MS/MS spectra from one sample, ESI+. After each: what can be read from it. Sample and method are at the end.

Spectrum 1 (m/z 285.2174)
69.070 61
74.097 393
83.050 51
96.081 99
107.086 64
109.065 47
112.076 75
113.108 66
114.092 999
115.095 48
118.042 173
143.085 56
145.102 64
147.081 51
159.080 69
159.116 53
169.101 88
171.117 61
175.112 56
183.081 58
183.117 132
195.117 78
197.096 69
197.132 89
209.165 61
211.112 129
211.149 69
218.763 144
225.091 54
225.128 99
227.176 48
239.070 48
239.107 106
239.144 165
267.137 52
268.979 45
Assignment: Low-mass fragments fit 114.092 C6H12NO+, 113.108 C6H13N2+, 112.076 C6H10NO+, 107.086 C8H11+, 96.081 C6H10N+, 83.050 C5H7O+, 74.097 C4H12N+, 69.070 C5H9+. Formula candidates: C15H29N2O3+, score 0.31. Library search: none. It comes off at 4.5 min.

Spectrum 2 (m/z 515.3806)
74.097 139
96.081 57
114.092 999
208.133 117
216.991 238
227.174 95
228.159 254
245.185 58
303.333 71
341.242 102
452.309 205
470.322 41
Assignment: Low-mass fragments fit 114.092 C6H12NO+, 96.081 C6H10N+, 74.097 C4H12N+. No formula scored well. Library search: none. It comes off at 4.3 min.

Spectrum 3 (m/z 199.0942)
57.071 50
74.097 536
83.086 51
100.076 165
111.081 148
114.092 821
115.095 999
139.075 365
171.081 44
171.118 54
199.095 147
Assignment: Tentative composition C8H16NaO4+. This ion alone may not settle the call. It comes off at 4.4 min.

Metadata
Source given for the study: environmental samples
Instrument: Q Exactive HF
Preparation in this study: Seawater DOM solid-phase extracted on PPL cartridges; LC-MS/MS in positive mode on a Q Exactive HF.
Run details: setting: incubation experiment E2; material: seawater dissolved organic matter; method: LC-MS/MS positive mode, Q Exactive HF; extract: PPL solid-phase extraction
Study: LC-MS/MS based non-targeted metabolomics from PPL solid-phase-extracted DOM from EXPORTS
